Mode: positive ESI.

{"title": 1, "prec_mz": 239.1486, "precursor_charge": "1+", "mz": [89.059, 107.070, 133.086, 151.097], "height": [1.00, 0.04, 0.33, 0.03], "assignment": ["C4H9O2+ (piece *CCOCCO)", "C4H11O3+ (piece *OCCOCCO)", "C6H13O3+ (piece *CCOCCOCCO)", ""]}
Call: Likely pentaethylene glycol, OCCOCCOCCOCCOCCO (C10H22O6, [M+H]+). Class: Organooxygen compounds. Estimated probability 0.89. Eluted at 165 s.
Structure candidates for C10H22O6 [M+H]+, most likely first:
pentaethylene glycol, OCCOCCOCCOCCOCCO, p=89%
other, p=11%

{"title": 2, "prec_mz": 284.2065, "precursor_charge": "1+", "mz": [89.059, 90.063, 100.096, 133.086, 134.089, 151.096, 157.972, 177.112, 196.095, 220.096, 238.107, 239.149, 248.129, 248.164, 266.066, 266.101, 266.148, 266.175], "height": [1.00, 0.11, 0.06, 0.84, 0.06, 0.09, 0.06, 0.08, 0.06, 0.11, 0.22, 0.23, 0.08, 0.06, 0.15, 0.19, 0.17, 0.17], "assignment": ["C4H9O2+ (loss of C8H21NO4)", "", "", "C6H13O3+ (loss of C6H17NO3)", "", "C6H15O4+ (loss of C6H15NO2)", "", "", "", "", "", "C10H23O6+ (loss of C2H7N)", "", "", "", "", "", ""]}
Call: Ion C12H30NO6+, likely [M+NH4]+ of C12H26O6; structure open. Class: Organooxygen compounds. Estimated probability 0.87. Eluted at 166 s.
Structure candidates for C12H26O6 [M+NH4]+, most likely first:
3,6,9,12,15-Pentaoxaheptadecan-1-ol, CCOCCOCCOCCOCCOCCO, p=41%
other, p=59%

{"title": 3, "prec_mz": 416.2848, "precursor_charge": "1+", "mz": [87.044, 89.059, 90.062, 107.070, 122.071, 133.086, 177.112, 226.033, 253.111, 254.114, 281.105, 282.110, 315.091], "height": [0.05, 1.00, 0.07, 0.07, 0.05, 0.67, 0.08, 0.04, 0.07, 0.09, 0.10, 0.21, 0.07], "assignment": ["C4H7O2+", "C4H9O2+", "", "C4H11O3+", "", "C6H13O3+", "C8H17O4+", "", "", "", "", "", ""]}
Call: Ion C18H42NO9+, likely [M+NH4]+ of C18H38O9; structure open. Class: Organooxygen compounds. Estimated probability 0.94. Eluted at 177 s.
Structure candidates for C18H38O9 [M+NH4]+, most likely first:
3,6,9,12,15,18,21,24-octaoxahexacosan-1-ol, CCOCCOCCOCCOCCOCCOCCOCCOCCO, p=22%
OCCOCCOCCOCCCCOCCOCCOCCOCCO, p=11%
other, p=67%

{"title": 4, "prec_mz": 432.2799, "precursor_charge": "1+", "mz": [87.044, 89.059, 107.070, 133.086, 177.112], "height": [0.06, 1.00, 0.06, 0.68, 0.10], "assignment": ["C4H7O2+", "C4H9O2+ (piece *CCOCCO)", "C4H11O3+ (piece *OCCOCCO)", "C6H13O3+ (piece *CCOCCOCCO)", "C8H17O4+ (piece *CCOCCOCCOCCO)"]}
Call: Likely Nonaethylene glycol, OCCOCCOCCOCCOCCOCCOCCOCCOCCO (C18H38O10, [M+NH4]+). Estimated probability 0.87. Eluted at 185 s.
Structure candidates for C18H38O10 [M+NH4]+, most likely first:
Nonaethylene glycol, OCCOCCOCCOCCOCCOCCOCCOCCOCCO, p=87%
other, p=13%

{"title": 5, "prec_mz": 416.2850, "precursor_charge": "1+", "mz": [87.044, 89.059, 90.063, 107.070, 133.086, 134.089, 177.112], "height": [0.04, 1.00, 0.07, 0.06, 0.68, 0.04, 0.11], "assignment": ["C4H7O2+", "C4H9O2+", "", "C4H11O3+", "C6H13O3+", "", "C8H17O4+"]}
Call: Ion C18H42NO9+, likely [M+NH4]+ of C18H38O9; structure open. Class: Organooxygen compounds. Estimated probability 0.81. Eluted at 207 s.
Structure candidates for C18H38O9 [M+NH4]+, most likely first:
3,6,9,12,15,18,21,24-octaoxahexacosan-1-ol, CCOCCOCCOCCOCCOCCOCCOCCOCCO, p=41%
other, p=59%

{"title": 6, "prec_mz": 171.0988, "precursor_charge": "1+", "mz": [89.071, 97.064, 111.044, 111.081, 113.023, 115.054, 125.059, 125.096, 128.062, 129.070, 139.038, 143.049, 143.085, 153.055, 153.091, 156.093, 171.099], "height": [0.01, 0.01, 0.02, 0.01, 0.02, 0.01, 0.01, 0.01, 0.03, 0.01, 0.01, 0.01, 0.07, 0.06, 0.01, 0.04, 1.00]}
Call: Small ions: 125.059 C7H9O2+, 111.044 C6H7O2+, 97.064 C6H9O+. No confident formula. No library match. Eluted at 237 s.

{"title": 7, "prec_mz": 416.2848, "precursor_charge": "1+", "mz": [87.043, 89.059, 90.062, 107.070, 122.071, 133.086, 134.089, 177.112, 281.107], "height": [0.06, 1.00, 0.09, 0.06, 0.04, 0.67, 0.06, 0.08, 0.03], "assignment": ["C4H7O2+", "C4H9O2+", "", "C4H11O3+", "", "C6H13O3+", "", "C8H17O4+", ""]}
Call: Ion C18H42NO9+, likely [M+NH4]+ of C18H38O9; structure open. Class: Organooxygen compounds. Estimated probability 0.96. Eluted at 246 s.
Structure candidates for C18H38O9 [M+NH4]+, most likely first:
3,6,9,12,15,18,21,24-octaoxahexacosan-1-ol, CCOCCOCCOCCOCCOCCOCCOCCOCCO, p=22%
OCCOCCOCCOCCCCOCCOCCOCCOCCO, p=11%
other, p=67%

{"title": 8, "prec_mz": 340.2588, "precursor_charge": "1+", "mz": [96.081, 113.107, 114.091, 209.165, 210.168, 226.192, 227.176, 228.179, 322.249, 323.253, 340.260], "height": [0.09, 0.05, 0.16, 0.56, 0.05, 0.10, 0.32, 0.03, 1.00, 0.15, 0.68], "assignment": ["C6H10N+", "C6H13N2+", "C6H12NO+", "C12H21N2O+ (loss of C6H13NO2)", "", "C12H24N3O+ (loss of C6H10O2)", "C12H23N2O2+ (loss of C6H11NO)", "", "C18H32N3O2+ (loss of H2O)", "", "C18H34N3O3+ (precursor)"]}
Call: Likely O=C1CCCCCNC(=O)CCCCCNC(=O)CCCCCN1 (C18H33N3O3, [M+H]+). Class: Lactams. Estimated probability 0.75. Eluted at 254 s.
Structure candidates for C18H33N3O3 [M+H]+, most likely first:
O=C1CCCCCNC(=O)CCCCCNC(=O)CCCCCN1, p=75%
other, p=25%

{"title": 9, "prec_mz": 340.2588, "precursor_charge": "1+", "mz": [96.081, 113.107, 114.091, 209.165, 210.168, 226.191, 227.175, 228.179, 322.249, 323.252, 340.259], "height": [0.10, 0.05, 0.16, 0.59, 0.06, 0.11, 0.32, 0.03, 1.00, 0.18, 0.66], "assignment": ["C6H10N+", "C6H13N2+", "C6H12NO+", "C12H21N2O+ (loss of C6H13NO2)", "", "C12H24N3O+ (loss of C6H10O2)", "C12H23N2O2+ (loss of C6H11NO)", "", "C18H32N3O2+ (loss of H2O)", "", "C18H34N3O3+ (precursor)"]}
Call: Likely O=C1CCCCCNC(=O)CCCCCNC(=O)CCCCCN1 (C18H33N3O3, [M+H]+). Class: Lactams. Estimated probability 0.75. Eluted at 298 s.
Structure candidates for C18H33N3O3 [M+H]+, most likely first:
O=C1CCCCCNC(=O)CCCCCNC(=O)CCCCCN1, p=75%
other, p=25%

{"title": 10, "prec_mz": 416.2848, "precursor_charge": "1+", "mz": [87.044, 89.059, 90.063, 107.070, 133.086, 134.089, 177.112], "height": [0.05, 1.00, 0.06, 0.06, 0.77, 0.06, 0.11], "assignment": ["C4H7O2+", "C4H9O2+", "", "C4H11O3+", "C6H13O3+", "", "C8H17O4+"]}
Call: Ion C18H42NO9+, likely [M+NH4]+ of C18H38O9; structure open. Class: Organooxygen compounds. Estimated probability 0.82. Eluted at 308 s.
Structure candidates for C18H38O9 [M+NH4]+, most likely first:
3,6,9,12,15,18,21,24-octaoxahexacosan-1-ol, CCOCCOCCOCCOCCOCCOCCOCCOCCO, p=41%
other, p=59%

{"title": 11, "prec_mz": 432.2797, "precursor_charge": "1+", "mz": [63.083, 67.000, 81.918, 89.059, 107.071, 113.928, 133.086, 177.112, 187.882, 209.224, 258.827, 261.221, 297.233, 368.668, 375.835, 413.080, 429.111, 432.278], "height": [0.04, 0.03, 0.04, 1.00, 0.05, 0.04, 0.58, 0.10, 0.04, 0.03, 0.05, 0.04, 0.04, 0.03, 0.03, 0.04, 0.03, 0.04], "assignment": ["", "", "", "C4H9O2+ (piece *CCOCCO)", "C4H11O3+ (piece *OCCOCCO)", "", "C6H13O3+ (piece *CCOCCOCCO)", "C8H17O4+ (piece *CCOCCOCCOCCO)", "", "", "", "", "", "", "", "", "", "C18H42NO10+ (precursor)"]}
Call: Likely Nonaethylene glycol, OCCOCCOCCOCCOCCOCCOCCOCCOCCO (C18H38O10, [M+NH4]+). Class: Organooxygen compounds. A better scan would help confirm this. Estimated probability 0.72. Eluted at 310 s.
Structure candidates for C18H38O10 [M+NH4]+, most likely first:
Nonaethylene glycol, OCCOCCOCCOCCOCCOCCOCCOCCOCCO, p=72%
other, p=28%

{"title": 12, "prec_mz": 520.3320, "precursor_charge": "1+", "mz": [56.073, 70.935, 84.904, 89.059, 107.063, 133.086, 133.967, 150.925, 186.781, 364.972, 398.937], "height": [0.05, 0.05, 0.06, 1.00, 0.06, 0.66, 0.06, 0.06, 0.06, 0.06, 0.06], "assignment": ["", "", "", "C4H9O2+ (piece *CCOCCO)", "", "C6H13O3+ (piece *CCOCCOCCO)", "", "", "", "", ""]}
Call: Likely undecaethylene glycol, OCCOCCOCCOCCOCCOCCOCCOCCOCCOCCOCCO (C22H46O12, [M+NH4]+). Class: Organooxygen compounds. A better scan would help confirm this. Estimated probability 0.90. Eluted at 336 s.
Structure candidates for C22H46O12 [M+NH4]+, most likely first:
undecaethylene glycol, OCCOCCOCCOCCOCCOCCOCCOCCOCCOCCOCCO, p=90%
other, p=10%

{"title": 13, "prec_mz": 432.2799, "precursor_charge": "1+", "mz": [54.903, 87.043, 89.060, 97.950, 107.070, 118.007, 130.150, 130.836, 133.086, 160.208, 177.111, 180.945, 183.926, 212.131, 252.201, 298.712, 318.091, 401.351], "height": [0.05, 0.09, 1.00, 0.05, 0.08, 0.05, 0.05, 0.05, 0.64, 0.05, 0.10, 0.06, 0.05, 0.06, 0.05, 0.06, 0.06, 0.06], "assignment": ["", "C4H7O2+", "C4H9O2+", "", "C4H11O3+", "", "", "", "C6H13O3+", "", "", "", "", "", "", "", "", ""]}
Call: Ion formula probably C18H42NO10+. A better scan would help confirm this. Estimated probability 0.88. Eluted at 337 s.

{"title": 14, "prec_mz": 592.3894, "precursor_charge": "1+", "mz": [87.044, 89.060, 90.063, 107.070, 133.086, 134.089, 177.112], "height": [0.12, 1.00, 0.04, 0.07, 0.55, 0.03, 0.05], "assignment": ["C4H7O2+", "C4H9O2+", "", "C4H11O3+", "C6H13O3+", "", "C8H17O4+"]}
Call: Ion C26H58NO13+, likely [M+NH4]+ of C26H54O13; structure open. Class: Organooxygen compounds. Estimated probability 0.76. Eluted at 346 s.
Structure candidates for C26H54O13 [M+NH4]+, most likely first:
CCOCCOCCOCCOCCOCCOCCOCCOCCOCCOCCOCCOCCO, p=43%
OCCOCCOCCOCCOCCOCCCCOCCOCCOCCOCCOCCOCCO, p=5%
other, p=52%

{"title": 15, "prec_mz": 592.3901, "precursor_charge": "1+", "mz": [87.044, 89.060, 90.063, 107.070, 133.086, 134.089, 177.112], "height": [0.13, 1.00, 0.05, 0.06, 0.49, 0.03, 0.05], "assignment": ["C4H7O2+", "C4H9O2+", "", "C4H11O3+", "C6H13O3+", "", "C8H17O4+"]}
Call: Ion C26H58NO13+, likely [M+NH4]+ of C26H54O13; structure open. Class: Organooxygen compounds. Estimated probability 0.76. Eluted at 369 s.
Structure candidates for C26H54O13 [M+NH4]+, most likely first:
CCOCCOCCOCCOCCOCCOCCOCCOCCOCCOCCOCCOCCO, p=43%
OCCOCCOCCOCCOCCOCCCCOCCOCCOCCOCCOCCOCCO, p=5%
other, p=52%

{"title": 16, "prec_mz": 435.3327, "precursor_charge": "1+", "mz": [96.081, 113.107, 114.091, 115.094, 208.181, 209.165, 210.149, 210.168, 226.191, 227.195, 228.159, 321.265, 322.249, 323.253, 339.276, 340.280, 435.333], "height": [0.07, 0.09, 0.66, 0.05, 0.09, 0.99, 0.03, 0.14, 0.43, 0.06, 0.04, 0.07, 1.00, 0.25, 0.16, 0.04, 0.44], "assignment": ["C6H10N+", "C6H13N2+", "C6H12NO+", "", "C12H22N3+", "C12H21N2O+", "", "", "C12H24N3O+", "", "", "C18H33N4O+ (loss of C6H10O2)", "C18H32N3O2+ (loss of C6H11NO)", "", "C18H35N4O2+ (loss of C6H8O)", "", "C24H43N4O3+ (precursor)"]}
Call: Ion formula probably C24H43N4O3+. Estimated probability 0.57. Eluted at 390 s.

{"title": 17, "prec_mz": 547.3318, "precursor_charge": "1+", "mz": [87.044, 89.060, 90.063, 107.070, 133.086, 134.089, 177.112], "height": [0.13, 1.00, 0.07, 0.05, 0.43, 0.04, 0.03], "assignment": ["C4H7O2+", "C4H9O2+ (piece *CCOCCO)", "", "C4H11O3+ (piece *OCCOCCO)", "C6H13O3+ (piece *CCOCCOCCO)", "", ""]}
Call: Likely dodecaethylene glycol, OCCOCCOCCOCCOCCOCCOCCOCCOCCOCCOCCOCCO (C24H50O13, [M+H]+). Class: Organooxygen compounds. Estimated probability 0.84. Eluted at 398 s.
Structure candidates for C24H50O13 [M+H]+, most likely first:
dodecaethylene glycol, OCCOCCOCCOCCOCCOCCOCCOCCOCCOCCOCCOCCO, p=84%
other, p=16%

{"title": 18, "prec_mz": 592.3896, "precursor_charge": "1+", "mz": [87.044, 89.059, 90.063, 107.070, 133.086, 134.089, 177.112], "height": [0.13, 1.00, 0.06, 0.06, 0.52, 0.04, 0.06], "assignment": ["C4H7O2+", "C4H9O2+", "", "C4H11O3+", "C6H13O3+", "", "C8H17O4+"]}
Call: Ion C26H58NO13+, likely [M+NH4]+ of C26H54O13; structure open. Class: Organooxygen compounds. Estimated probability 0.76. Eluted at 403 s.
Structure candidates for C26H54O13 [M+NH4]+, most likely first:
CCOCCOCCOCCOCCOCCOCCOCCOCCOCCOCCOCCOCCO, p=43%
OCCOCCOCCOCCOCCOCCCCOCCOCCOCCOCCOCCOCCO, p=5%
other, p=52%

{"title": 19, "prec_mz": 696.4365, "precursor_charge": "1+", "mz": [52.026, 68.920, 87.044, 89.059, 107.071, 131.003, 133.086, 163.046, 177.111, 192.861, 196.816, 212.162, 321.847, 327.158, 351.965, 405.740, 438.963, 685.360], "height": [0.04, 0.05, 0.19, 1.00, 0.05, 0.05, 0.49, 0.05, 0.06, 0.06, 0.05, 0.06, 0.05, 0.05, 0.05, 0.06, 0.05, 0.06], "assignment": ["", "", "C4H7O2+", "C4H9O2+", "C4H11O3+", "", "C6H13O3+", "", "", "", "", "", "", "C20H23O4+", "", "", "", ""]}
Call: Ion formula probably C30H66NO16+. Another ion of the same compound would help confirm this. Estimated probability 0.53. Eluted at 435 s.

{"title": 20, "prec_mz": 680.4412, "precursor_charge": "1+", "mz": [87.044, 89.059, 90.062, 107.069, 133.086, 134.089, 177.112], "height": [0.15, 1.00, 0.07, 0.06, 0.54, 0.04, 0.05], "assignment": ["C4H7O2+", "C4H9O2+", "", "C4H11O3+", "C6H13O3+", "", "C8H17O4+"]}
Call: Ion C30H66NO15+, likely [M+NH4]+ of C30H62O15; structure open. Class: Organooxygen compounds. Estimated probability 0.87. Eluted at 447 s.
Structure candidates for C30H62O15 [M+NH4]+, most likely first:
CCOCCOCCOCCOCCOCCOCCOCCOCCOCCOCCOCCOCCOCCOCCO, p=43%
OCCOCCOCCOCCOCCOCCOCCCCOCCOCCOCCOCCOCCOCCOCCO, p=17%
other, p=40%

{"title": 21, "prec_mz": 652.4103, "precursor_charge": "1+", "mz": [87.044, 89.059, 107.070, 131.069, 133.086, 177.112], "height": [0.12, 1.00, 0.06, 0.04, 0.55, 0.06], "assignment": ["C4H7O2+", "C4H9O2+ (piece *CCOCCO)", "C4H11O3+ (piece *OCCOCCO)", "", "C6H13O3+ (piece *CCOCCOCCO)", "C8H17O4+ (piece *CCOCCOCCOCCO)"]}
Call: Likely HO-PEG14-OH, OCCOCCOCCOCCOCCOCCOCCOCCOCCOCCOCCOCCOCCOCCO (C28H58O15, [M+NH4]+). Class: Organooxygen compounds. Estimated probability 0.86. Eluted at 449 s.
Structure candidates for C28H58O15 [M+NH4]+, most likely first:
HO-PEG14-OH, OCCOCCOCCOCCOCCOCCOCCOCCOCCOCCOCCOCCOCCOCCO, p=86%
other, p=14%

{"title": 22, "prec_mz": 696.4368, "precursor_charge": "1+", "mz": [87.044, 89.059, 107.070, 131.069, 133.086, 177.110], "height": [0.16, 1.00, 0.06, 0.03, 0.59, 0.04], "assignment": ["C4H7O2+", "C4H9O2+ (piece *CCOCCO)", "C4H11O3+ (piece *OCCOCCO)", "", "C6H13O3+ (piece *CCOCCOCCO)", ""]}
Call: Likely HO-PEG15-OH, OCCOCCOCCOCCOCCOCCOCCOCCOCCOCCOCCOCCOCCOCCOCCO (C30H62O16, [M+NH4]+). Class: Organooxygen compounds. Estimated probability 0.89. Eluted at 457 s.
Structure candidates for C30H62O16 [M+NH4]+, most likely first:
HO-PEG15-OH, OCCOCCOCCOCCOCCOCCOCCOCCOCCOCCOCCOCCOCCOCCOCCO, p=89%
other, p=11%

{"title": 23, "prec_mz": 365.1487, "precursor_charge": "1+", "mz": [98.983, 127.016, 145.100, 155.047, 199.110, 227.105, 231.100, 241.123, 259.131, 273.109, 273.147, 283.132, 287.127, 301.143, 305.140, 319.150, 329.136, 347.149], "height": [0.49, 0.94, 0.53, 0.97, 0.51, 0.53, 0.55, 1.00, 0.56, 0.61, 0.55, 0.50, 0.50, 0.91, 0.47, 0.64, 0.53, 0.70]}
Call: Ion formula C12H31O8P2+; adduct and structure open. Another ion of the same compound would help confirm this. Eluted at 457 s.

{"title": 24, "prec_mz": 566.4266, "precursor_charge": "1+", "mz": [96.081, 114.091, 209.165, 210.168, 226.191, 228.159, 229.163, 322.248, 323.252, 339.275, 341.242, 342.246, 435.332, 436.336, 453.345, 548.416, 549.419, 566.427], "height": [0.12, 0.43, 0.64, 0.18, 0.16, 0.36, 0.09, 0.62, 0.33, 0.14, 0.20, 0.11, 0.22, 0.23, 0.10, 0.10, 0.20, 1.00], "assignment": ["C6H10N+", "C6H12NO+", "C12H21N2O+", "", "C12H24N3O+", "C12H22NO3+", "", "C18H32N3O2+", "", "C18H35N4O2+", "", "", "C24H43N4O3+ (loss of C6H13NO2)", "", "", "C30H54N5O4+ (loss of H2O)", "", "C30H56N5O5+ (precursor)"]}
Call: Ion formula probably C30H56N5O5+. Estimated probability 0.64. Eluted at 460 s.
Structure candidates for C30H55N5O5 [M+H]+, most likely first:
O=C1CCCCCNC(=O)CCCCCNC(=O)CCCCCNC(=O)CCCCCNC(=O)CCCCCN1, p=11%
N#CCCCCCNC(=O)CCCCCNC(=O)CCCCCNC(=O)CCCCCNC(=O)CCCCCO (in silico), p=7%
other, p=82%

{"title": 25, "prec_mz": 724.4674, "precursor_charge": "1+", "mz": [87.044, 89.059, 90.063, 107.070, 131.070, 133.086, 134.089, 177.112], "height": [0.16, 1.00, 0.05, 0.07, 0.03, 0.52, 0.04, 0.05], "assignment": ["C4H7O2+", "C4H9O2+", "", "C4H11O3+", "", "C6H13O3+", "", "C8H17O4+"]}
Call: Ion formula probably C32H70NO16+. Estimated probability 0.59. Eluted at 462 s.
Structure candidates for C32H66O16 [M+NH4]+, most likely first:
OCCOCCOCCOCCOCCOCCOCCOCCCCOCCOCCOCCOCCOCCOCCOCCO (in silico), p=11%
CCOCCOCCOCCOCCOCCOCCOCCOCCOCCOCCOCCOCCOCCOCCOCCO, p=4%
other, p=85%

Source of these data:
Source given for the study: environmental samples
Acquired on: Q Exactive
Preparation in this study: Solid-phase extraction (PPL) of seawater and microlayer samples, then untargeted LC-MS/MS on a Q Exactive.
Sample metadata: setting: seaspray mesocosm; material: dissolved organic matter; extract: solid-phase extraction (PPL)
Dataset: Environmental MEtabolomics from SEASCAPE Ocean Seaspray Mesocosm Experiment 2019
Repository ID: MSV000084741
